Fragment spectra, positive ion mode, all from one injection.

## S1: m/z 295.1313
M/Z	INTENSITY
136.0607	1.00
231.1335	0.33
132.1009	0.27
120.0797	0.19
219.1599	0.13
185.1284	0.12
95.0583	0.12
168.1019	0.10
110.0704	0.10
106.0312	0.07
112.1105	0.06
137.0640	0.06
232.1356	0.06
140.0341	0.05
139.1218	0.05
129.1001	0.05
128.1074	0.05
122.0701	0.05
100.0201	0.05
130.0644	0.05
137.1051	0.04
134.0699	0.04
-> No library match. Tentative formulas, best first: C11H23N2O5S+, score 0.33. Low-mass fragments fit 112.1105 C7H14N+. Observed at 1.9 min.

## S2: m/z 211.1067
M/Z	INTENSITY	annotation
150.0905	1.00	C9H12NO+ (CH3NO2 lost)
141.1019	0.58	C7H13N2O+ (C3H2O2 lost)
132.0797	0.47	C9H10N+ (CH5NO3 lost)
133.0646	0.36	C9H9O+ (CH6N2O2 lost)
192.1013	0.33
129.0688	0.28
113.1058	0.23	C6H13N2+ (C4H2O3 lost)
113.0334	0.17	C4H5N2O2+ (C6H10O lost)
174.0909	0.15
211.1077	0.14	C10H15N2O3+ precursor
169.1323	0.14
183.1491	0.13
116.0691	0.12	C5H10NO2+ (C5H5NO lost)
129.0481	0.11
157.0652	0.10
169.0959	0.10	C8H13N2O2+ (C2H2O lost)
98.0587	0.10	C5H8NO+ (C5H7NO2 lost)
98.0949	0.10	C6H12N+ (C4H3NO3 lost)
110.0697	0.10
114.0892	0.10	C6H12NO+ (C4H3NO2 lost)
197.1271	0.10
144.1021	0.10	C7H14NO2+ (C3HNO lost)
-> Tentative composition C10H15N2O3+. This scan alone may not settle the call. Estimated probability 0.73. Observed at 1.9 min.

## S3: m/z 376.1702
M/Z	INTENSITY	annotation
102.0535	1.00	C4H8NO2+
217.0817	0.59	C8H13N2O5+ (C7H13NO3 lost)
132.1011	0.26	C6H14NO2+
245.0774	0.16
182.0448	0.16	C8H8NO4+ (C7H18N2O4 lost)
199.0714	0.10	C8H11N2O4+ (C7H15NO4 lost)
130.0491	0.10	C5H8NO3+
243.1340	0.09	C11H19N2O4+ (C4H7NO4 lost)
235.1560	0.09
197.1293	0.08
227.0664	0.08
201.1227	0.07	C9H17N2O3+ (C6H9NO5 lost)
129.1015	0.06
172.0609	0.06	C7H10NO4+
144.0639	0.05	C6H10NO3+
154.0483	0.05	C7H8NO3+
218.0854	0.05
110.0702	0.05	C5H8N3+
122.0694	0.05	C6H8N3+
129.0649	0.04	C5H9N2O2+
133.0608	0.04	C4H9N2O3+
130.0845	0.04
-> Likely formula C15H25N3O8 ([M+H]+, ion C15H26N3O8+). Estimated probability 0.96. Observed at 1.9 min.
Ranked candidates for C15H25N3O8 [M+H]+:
- 0.07 Asp-Glu-Ile, CCC(C)C(NC(=O)C(CCC(=O)O)NC(=O)C(N)CC(=O)O)C(=O)O
- 0.06 Asp-Glu-Leu, CC(C)CC(NC(=O)C(CCC(=O)O)NC(=O)C(N)CC(=O)O)C(=O)O
- 0.87 something else

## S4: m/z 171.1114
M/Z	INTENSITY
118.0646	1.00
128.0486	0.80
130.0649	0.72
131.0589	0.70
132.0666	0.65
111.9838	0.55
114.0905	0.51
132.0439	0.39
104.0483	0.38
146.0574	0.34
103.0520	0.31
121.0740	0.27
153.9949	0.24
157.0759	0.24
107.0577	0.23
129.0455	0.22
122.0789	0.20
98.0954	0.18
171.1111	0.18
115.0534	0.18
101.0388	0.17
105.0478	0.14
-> Tentative composition C8H15N2O2+. Some main peaks are unassigned, so the spectrum may be mixed. Observed at 2.0 min.

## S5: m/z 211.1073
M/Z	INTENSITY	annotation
133.0639	1.00	C9H9O+ (CH6N2O2 lost)
132.0802	0.81	C9H10N+ (CH5NO3 lost)
150.0909	0.62	C9H12NO+ (CH3NO2 lost)
113.1059	0.49	C6H13N2+ (C4H2O3 lost)
129.0686	0.44
115.0528	0.43	C9H7+ (CH8N2O3 lost)
105.0686	0.39	C8H9+ (C2H6N2O3 lost)
120.0799	0.29	C8H10N+ (C2H5NO3 lost)
131.0470	0.28	C9H7O+ (CH8N2O2 lost)
109.0746	0.28	C6H9N2+ (C4H6O3 lost)
141.1010	0.28	C7H13N2O+ (C3H2O2 lost)
98.0586	0.26	C5H8NO+ (C5H7NO2 lost)
114.0894	0.24	C6H12NO+ (C4H3NO2 lost)
118.0641	0.23	C8H8N+ (C2H7NO3 lost)
107.0478	0.22	C7H7O+ (C3H8N2O2 lost)
154.0718	0.22
117.0564	0.19
121.0643	0.17	C8H9O+ (C2H6N2O2 lost)
96.0794	0.17	C6H10N+ (C4H5NO3 lost)
103.0535	0.16	C8H7+ (C2H8N2O3 lost)
97.0743	0.15	C5H9N2+ (C5H6O3 lost)
151.1216	0.15
-> Tentative composition C10H15N2O3+. This scan alone may not settle the call. Estimated probability 0.67. Observed at 2.0 min.

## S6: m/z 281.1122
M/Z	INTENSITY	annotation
120.0796	1.00	C8H10N+ (C5H7NO5 lost)
121.0827	0.13
103.0528	0.11	C8H7+ (C5H10N2O5 lost)
166.0867	0.07	C9H12NO2+ (C4H5NO3 lost)
116.0699	0.04
215.1393	0.04
131.0159	0.03
235.1071	0.03
131.0485	0.03
169.1328	0.03
110.0699	0.03
107.0480	0.03
146.0616	0.02
97.9682	0.02
149.0597	0.02
113.9620	0.02
173.0921	0.02
-> [M+H]+ of C13H16N2O5; best candidate, uncertain: beta-aspartyl-phenylalanine, NC(CC(=O)NC(Cc1ccccc1)C(=O)O)C(=O)O. Estimated probability 0.53. Observed at 2.1 min.
Ranked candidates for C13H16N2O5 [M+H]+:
- 0.53 beta-aspartyl-phenylalanine, NC(CC(=O)NC(Cc1ccccc1)C(=O)O)C(=O)O
- 0.06 Asp-Phe, NC(CC(=O)O)C(=O)NC(Cc1ccccc1)C(=O)O
- 0.41 something else

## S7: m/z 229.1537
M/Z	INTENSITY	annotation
141.1013	1.00	C7H13N2O+ (C4H8O2 lost)
113.1060	0.80	C6H13N2+ (C5H8O3 lost)
212.1180	0.62
116.0696	0.41	C5H10NO2+ (C6H11NO lost)
113.0330	0.36	C4H5N2O2+ (C7H16O lost)
155.0590	0.23
96.0792	0.19	C6H10N+ (C5H11NO3 lost)
183.0908	0.17
169.0965	0.12	C8H13N2O2+ (C3H8O lost)
169.0753	0.11
142.1046	0.11
211.1070	0.10
98.0578	0.09	C5H8NO+ (C6H13NO2 lost)
213.1219	0.09
130.0658	0.08	C9H8N+ (C2H13NO3 lost)
110.0696	0.07
156.0666	0.07
118.0637	0.07	C8H8N+ (C3H13NO3 lost)
97.9676	0.07
184.0870	0.07
120.0795	0.06	C8H10N+ (C3H11NO3 lost)
157.0780	0.05
-> Tentative composition C11H21N2O3+. Likely class: Carboxylic acids and derivatives. Estimated probability 0.59. Observed at 2.1 min.

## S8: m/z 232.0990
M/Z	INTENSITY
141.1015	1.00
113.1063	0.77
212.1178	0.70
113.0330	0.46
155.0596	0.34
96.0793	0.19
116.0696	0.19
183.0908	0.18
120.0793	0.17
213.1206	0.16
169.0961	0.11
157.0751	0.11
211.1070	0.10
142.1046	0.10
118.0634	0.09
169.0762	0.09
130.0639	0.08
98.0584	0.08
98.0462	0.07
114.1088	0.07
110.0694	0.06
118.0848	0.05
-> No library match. No formula scored well. Low-mass fragments fit 118.0848 C5H12NO2+, 116.0696 C5H10NO2+. Observed at 2.2 min.

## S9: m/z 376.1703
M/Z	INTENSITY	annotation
102.0537	1.00	C4H8NO2+
217.0816	0.66	C8H13N2O5+ (C7H13NO3 lost)
132.1008	0.21	C6H14NO2+
245.0765	0.15
182.0449	0.15	C8H8NO4+ (C7H18N2O4 lost)
199.0715	0.09	C8H11N2O4+ (C7H15NO4 lost)
197.1281	0.09	C10H17N2O2+ (C5H9NO6 lost)
130.0494	0.09	C5H8NO3+
243.1335	0.08	C11H19N2O4+ (C4H7NO4 lost)
154.0497	0.07	C7H8NO3+
172.0602	0.06	C7H10NO4+
144.0642	0.06	C6H10NO3+
218.0851	0.06
171.0765	0.05	C7H11N2O3+
122.0705	0.04	C6H8N3+
133.0593	0.04	C4H9N2O3+
103.0560	0.04
247.1290	0.04
95.0585	0.04
181.0587	0.04
116.0687	0.03
201.1246	0.03
-> Likely formula C15H25N3O8 ([M+H]+, ion C15H26N3O8+). Estimated probability 0.97. Observed at 2.2 min.
Ranked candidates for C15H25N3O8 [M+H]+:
- 0.07 Asp-Glu-Ile, CCC(C)C(NC(=O)C(CCC(=O)O)NC(=O)C(N)CC(=O)O)C(=O)O
- 0.06 Asp-Glu-Leu, CC(C)CC(NC(=O)C(CCC(=O)O)NC(=O)C(N)CC(=O)O)C(=O)O
- 0.87 something else

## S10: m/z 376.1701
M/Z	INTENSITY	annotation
102.0534	1.00	C4H8NO2+
217.0815	0.67	C8H13N2O5+ (C7H13NO3 lost)
132.1012	0.21	C6H14NO2+
245.0768	0.16
182.0448	0.16	C8H8NO4+ (C7H18N2O4 lost)
199.0712	0.12	C8H11N2O4+ (C7H15NO4 lost)
130.0491	0.10	C5H8NO3+
243.1342	0.10	C11H19N2O4+ (C4H7NO4 lost)
154.0489	0.08	C7H8NO3+
197.1282	0.08	C10H17N2O2+ (C5H9NO6 lost)
171.0765	0.07	C7H11N2O3+
172.0609	0.06	C7H10NO4+
218.0841	0.06
103.0562	0.06
133.0585	0.04	C4H9N2O3+
122.0704	0.04	C6H8N3+
116.0696	0.04	C5H10NO2+
144.0647	0.04
200.0547	0.03
227.0661	0.02
-> Likely formula C15H25N3O8 ([M+H]+, ion C15H26N3O8+). Likely class: Polypeptides. Estimated probability 0.97. Observed at 2.3 min.
Ranked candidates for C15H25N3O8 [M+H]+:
- 0.07 Asp-Glu-Ile, CCC(C)C(NC(=O)C(CCC(=O)O)NC(=O)C(N)CC(=O)O)C(=O)O
- 0.06 Asp-Glu-Leu, CC(C)CC(NC(=O)C(CCC(=O)O)NC(=O)C(N)CC(=O)O)C(=O)O
- 0.87 something else

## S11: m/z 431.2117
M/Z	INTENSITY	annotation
116.0694	1.00	C5H10NO2+
199.0712	0.49	C8H11N2O4+
217.0813	0.40	C8H13N2O5+
298.1391	0.31	C13H20N3O5+ (C5H11NO3 lost)
189.0862	0.24	C7H13N2O4+
171.0759	0.23	C7H11N2O3+
197.1287	0.22	C10H17N2O2+
129.1014	0.20
126.0542	0.19	C6H8NO2+
215.1387	0.19	C10H19N2O3+
160.0413	0.15
130.0487	0.11	C5H8NO3+
270.1441	0.10
102.0535	0.10	C4H8NO2+
316.1533	0.10
271.1309	0.09
110.0695	0.09	C5H8N3+
132.1016	0.08	C6H14NO2+
259.1103	0.08	C7H19N2O8+ (C11H12N2 lost)
201.1218	0.08	C9H17N2O3+
227.0948	0.08	C5H15N4O6+
125.0706	0.08	C6H9N2O+
-> Likely formula C18H30N4O8 ([M+H]+, ion C18H31N4O8+). Estimated probability 0.83. Observed at 2.4 min.

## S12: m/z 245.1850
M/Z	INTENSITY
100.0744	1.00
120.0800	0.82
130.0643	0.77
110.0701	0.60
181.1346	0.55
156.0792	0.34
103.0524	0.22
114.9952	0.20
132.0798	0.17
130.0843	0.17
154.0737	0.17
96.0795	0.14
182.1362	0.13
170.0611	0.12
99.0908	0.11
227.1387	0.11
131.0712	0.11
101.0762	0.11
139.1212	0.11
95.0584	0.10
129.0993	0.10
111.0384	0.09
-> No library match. Tentative formulas, best first: C12H25N2O3+, score 0.38. Low-mass fragments fit 99.0908 C5H11N2+. Observed at 2.5 min.

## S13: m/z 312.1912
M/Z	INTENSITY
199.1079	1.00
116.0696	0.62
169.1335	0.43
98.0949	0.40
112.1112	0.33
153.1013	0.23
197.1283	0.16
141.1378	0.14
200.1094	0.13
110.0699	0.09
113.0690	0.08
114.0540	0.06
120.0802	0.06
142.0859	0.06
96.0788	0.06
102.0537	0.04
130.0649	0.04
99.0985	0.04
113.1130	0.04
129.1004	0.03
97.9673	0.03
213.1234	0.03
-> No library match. Tentative formulas, best first: C15H26N3O4+, score 0.14. Low-mass fragments fit 141.1378 C8H17N2+, 116.0696 C5H10NO2+, 112.1112 C7H14N+, 98.0949 C6H12N+. Observed at 2.5 min.

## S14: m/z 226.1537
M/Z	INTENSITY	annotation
97.0743	1.00	C5H9N2+ (C6H11NO2 lost)
212.0373	0.75
116.0694	0.57	C5H10NO2+ (C6H10N2 lost)
158.0264	0.48
180.1492	0.47	C10H18N3+ (CH2O2 lost)
144.0429	0.41
125.0702	0.38	C6H9N2O+ (C5H11NO lost)
97.9671	0.35
99.0909	0.33	C5H11N2+ (C6H9NO2 lost)
110.0706	0.22	C5H8N3+ (C6H12O2 lost)
108.0426	0.20	C6H6NO+ (C5H14N2O lost)
226.1533	0.20	C11H20N3O2+ precursor
133.0745	0.19	C8H9N2+ (C3H11NO2 lost)
181.1355	0.15
98.0596	0.13	C5H8NO+ (C6H12N2O lost)
210.0737	0.13
130.0645	0.13	C9H8N+ (C2H12N2O2 lost)
209.1305	0.11
113.9628	0.11
181.0985	0.10
182.1670	0.10
113.1071	0.10	C6H13N2+ (C5H7NO2 lost)
-> Tentative composition C11H20N3O2+. Estimated probability 0.67. Observed at 2.5 min.
Ranked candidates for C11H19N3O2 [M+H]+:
- 0.17 CCCCNC(Cc1cncn1C)C(=O)O
- 0.83 something else

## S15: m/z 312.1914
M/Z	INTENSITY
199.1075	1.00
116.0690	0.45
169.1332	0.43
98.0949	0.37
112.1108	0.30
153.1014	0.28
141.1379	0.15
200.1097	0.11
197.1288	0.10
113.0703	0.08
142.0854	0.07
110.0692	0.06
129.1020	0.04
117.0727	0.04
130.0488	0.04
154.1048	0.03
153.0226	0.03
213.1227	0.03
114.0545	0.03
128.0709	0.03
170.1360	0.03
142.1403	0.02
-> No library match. Tentative formulas, best first: C15H26N3O4+, score 0.10. Low-mass fragments fit 141.1379 C8H17N2+, 116.0690 C5H10NO2+, 112.1108 C7H14N+, 98.0949 C6H12N+. Observed at 2.5 min.

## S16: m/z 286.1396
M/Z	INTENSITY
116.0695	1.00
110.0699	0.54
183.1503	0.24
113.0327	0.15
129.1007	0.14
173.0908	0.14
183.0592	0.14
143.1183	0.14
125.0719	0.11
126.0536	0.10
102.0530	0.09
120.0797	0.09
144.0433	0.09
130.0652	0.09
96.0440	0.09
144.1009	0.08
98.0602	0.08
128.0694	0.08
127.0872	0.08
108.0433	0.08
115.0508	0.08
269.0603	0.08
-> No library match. No formula scored well. Low-mass fragments fit 125.0719 C6H9N2O+, 116.0695 C5H10NO2+, 102.0530 C4H8NO2+. Observed at 2.5 min.

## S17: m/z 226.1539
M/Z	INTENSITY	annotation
97.0743	1.00	C5H9N2+ (C6H11NO2 lost)
180.1490	0.62	C10H18N3+ (CH2O2 lost)
212.0369	0.54
99.0906	0.38	C5H11N2+ (C6H9NO2 lost)
226.1550	0.32	C11H20N3O2+ precursor
116.0696	0.32	C5H10NO2+ (C6H10N2 lost)
158.0266	0.31
97.9677	0.29
125.0699	0.28	C6H9N2O+ (C5H11NO lost)
120.0543	0.19	C6H6N3+ (C5H14O2 lost)
110.0693	0.19	C5H8N3+ (C6H12O2 lost)
133.0751	0.17	C8H9N2+ (C3H11NO2 lost)
108.0439	0.16	C6H6NO+ (C5H14N2O lost)
121.0778	0.15
182.1647	0.12	C10H20N3+ (CO2 lost)
130.0657	0.12	C9H8N+ (C2H12N2O2 lost)
181.1517	0.11
96.0794	0.11	C6H10N+ (C5H10N2O2 lost)
213.0402	0.10
123.0928	0.10	C7H11N2+ (C4H9NO2 lost)
129.1011	0.08
131.0153	0.08
-> Tentative composition C11H20N3O2+. Estimated probability 0.67. Observed at 2.6 min.
Ranked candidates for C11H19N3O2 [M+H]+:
- 0.17 CCCCNC(Cc1cncn1C)C(=O)O
- 0.83 something else

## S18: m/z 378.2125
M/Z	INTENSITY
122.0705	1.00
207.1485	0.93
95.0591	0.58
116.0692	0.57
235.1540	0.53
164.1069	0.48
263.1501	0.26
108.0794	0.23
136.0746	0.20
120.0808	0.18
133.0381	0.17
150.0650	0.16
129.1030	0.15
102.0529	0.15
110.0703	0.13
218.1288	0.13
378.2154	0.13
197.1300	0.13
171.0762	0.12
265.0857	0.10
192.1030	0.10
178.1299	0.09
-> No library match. No formula scored well. Low-mass fragments fit 116.0692 C5H10NO2+, 102.0529 C4H8NO2+. Observed at 2.6 min.

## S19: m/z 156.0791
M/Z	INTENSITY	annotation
128.0610	1.00
143.0727	0.89
117.0565	0.58
130.0641	0.56	C9H8N+ (C2H2 lost)
129.0685	0.51	C10H9+ (HCN lost)
156.0797	0.47	C11H10N+ precursor
154.0643	0.32
127.0543	0.27	C10H7+ (CH3N lost)
115.0532	0.19	C9H7+ (C2H3N lost)
137.1075	0.18
106.9898	0.14
118.0598	0.14
142.0646	0.12	C10H8N+ (CH2 lost)
144.0771	0.11
103.0538	0.11	C8H7+ (C3H3N lost)
116.0574	0.10
102.0451	0.10
116.9741	0.09
98.0947	0.07
129.0460	0.06
122.0823	0.06
121.0771	0.06
-> Tentative composition C11H10N+. Estimated probability 0.83. Observed at 2.6 min.

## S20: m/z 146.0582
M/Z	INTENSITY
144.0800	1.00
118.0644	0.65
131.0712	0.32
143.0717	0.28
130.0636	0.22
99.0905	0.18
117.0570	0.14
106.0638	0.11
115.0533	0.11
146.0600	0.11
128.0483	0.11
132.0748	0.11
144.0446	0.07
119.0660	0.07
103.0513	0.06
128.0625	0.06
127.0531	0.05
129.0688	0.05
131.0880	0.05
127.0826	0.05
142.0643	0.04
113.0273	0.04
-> Tentative composition C9H8NO+. Some main peaks are unassigned, so the spectrum may be mixed. Observed at 2.7 min.

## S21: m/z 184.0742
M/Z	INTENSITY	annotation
144.0438	1.00	C9H6NO+ (C3H4 lost)
128.0611	0.47
97.9676	0.46
130.0650	0.38	C9H8N+ (C3H2O lost)
160.0753	0.36
145.0510	0.36
115.0537	0.35	C9H7+ (C3H3NO lost)
156.0793	0.30	C11H10N+ (CO lost)
103.0521	0.30	C8H7+ (C4H3NO lost)
129.0687	0.29	C10H9+ (C2HNO lost)
139.0531	0.28	C11H7+ (CH3NO lost)
116.0483	0.25	C8H6N+ (C4H4O lost)
117.0574	0.25
154.0634	0.22	C11H8N+ (CH2O lost)
129.0567	0.21
120.0797	0.20
125.0710	0.18
184.0742	0.17	C12H10NO+ precursor
166.0639	0.16	C12H8N+ (H2O lost)
100.9310	0.15
127.0524	0.14	C10H7+ (C2H3NO lost)
113.9631	0.14
-> Tentative composition C12H10NO+. Estimated probability 0.67. Observed at 2.7 min.

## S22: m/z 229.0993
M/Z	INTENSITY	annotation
125.0701	1.00	C6H9N2O+ (C4H8OS lost)
181.0971	0.39	C9H13N2O2+ (CH4S lost)
153.1014	0.20	C8H13N2O+ (C2H4OS lost)
213.1023	0.19
97.0744	0.12	C5H9N2+ (C5H8O2S lost)
126.0733	0.08
180.1490	0.07
212.0370	0.05
117.0559	0.05
104.0488	0.05	C7H6N+ (C3H11NO2S lost)
182.1005	0.05
170.0835	0.04
226.1543	0.04
99.0904	0.03
108.0440	0.03
158.0268	0.03
214.1069	0.02
153.0643	0.02
98.0583	0.02
154.1042	0.02
-> Likely formula C10H16N2O2S ([M+H]+, ion C10H17N2O2S+). This scan alone may not settle the call. Estimated probability 0.90. Observed at 2.8 min.
Ranked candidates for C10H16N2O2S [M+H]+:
- 0.47 cyclo(methionylpropyl), CSCCC1NC(=O)C2CCCN2C1=O
- 0.53 something else

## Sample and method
Species: Photorhabdus or Xenorhabdus
MS platform: impact
Preparation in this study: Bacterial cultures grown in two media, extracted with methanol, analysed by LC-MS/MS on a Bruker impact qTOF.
This injection: extract: methanol; method: Bruker impact qTOF LC-MS/MS; material: bacterial culture extract
Data set: PhotoXeno Thai screen
Accession: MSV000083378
